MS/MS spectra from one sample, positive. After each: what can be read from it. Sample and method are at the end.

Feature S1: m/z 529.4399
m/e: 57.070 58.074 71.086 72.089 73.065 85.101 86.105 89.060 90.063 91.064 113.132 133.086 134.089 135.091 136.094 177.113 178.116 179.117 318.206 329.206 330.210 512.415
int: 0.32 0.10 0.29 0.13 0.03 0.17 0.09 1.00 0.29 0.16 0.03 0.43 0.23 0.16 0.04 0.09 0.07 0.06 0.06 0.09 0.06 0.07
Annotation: Low-mass fragments fit 133.086 C6H13O3+, 89.060 C4H9O2+, 85.101 C6H13+, 71.086 C5H11+, 57.070 C4H9+. Possible markers: 133.086 (polyethylene glycol unit), 89.060 (polyethylene glycol unit). Formula: undetermined. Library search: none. RT = 7.3 min

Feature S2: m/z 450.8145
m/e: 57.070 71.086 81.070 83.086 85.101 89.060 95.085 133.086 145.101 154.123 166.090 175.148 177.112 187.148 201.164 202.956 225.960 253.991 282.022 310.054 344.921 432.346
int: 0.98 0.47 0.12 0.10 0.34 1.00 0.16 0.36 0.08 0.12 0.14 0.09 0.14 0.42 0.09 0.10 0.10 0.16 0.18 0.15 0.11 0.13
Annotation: Low-mass fragments fit 154.123 C9H16NO+, 145.101 C11H13+, 133.086 C6H13O3+, 95.085 C7H11+, 89.060 C4H9O2+, 85.101 C6H13+, 83.086 C6H11+, 81.070 C6H9+, 71.086 C5H11+, 57.070 C4H9+. Possible markers: 133.086 (polyethylene glycol unit), 89.060 (polyethylene glycol unit). Formula: undetermined. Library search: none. RT = 7.3 min

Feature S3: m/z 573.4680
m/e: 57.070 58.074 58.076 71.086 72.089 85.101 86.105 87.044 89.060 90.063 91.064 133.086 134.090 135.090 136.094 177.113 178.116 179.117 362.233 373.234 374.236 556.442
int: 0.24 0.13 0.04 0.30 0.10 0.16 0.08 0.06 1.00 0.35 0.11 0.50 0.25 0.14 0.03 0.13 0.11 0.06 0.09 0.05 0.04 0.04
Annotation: Low-mass fragments fit 133.086 C6H13O3+, 89.060 C4H9O2+, 87.044 C4H7O2+, 85.101 C6H13+, 71.086 C5H11+, 57.070 C4H9+. Possible markers: 133.086 (polyethylene glycol unit), 89.060 (polyethylene glycol unit). Formula: undetermined. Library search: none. RT = 7.3 min

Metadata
Source given for the study: environmental samples
Mass spectrometer: Q Exactive
Preparation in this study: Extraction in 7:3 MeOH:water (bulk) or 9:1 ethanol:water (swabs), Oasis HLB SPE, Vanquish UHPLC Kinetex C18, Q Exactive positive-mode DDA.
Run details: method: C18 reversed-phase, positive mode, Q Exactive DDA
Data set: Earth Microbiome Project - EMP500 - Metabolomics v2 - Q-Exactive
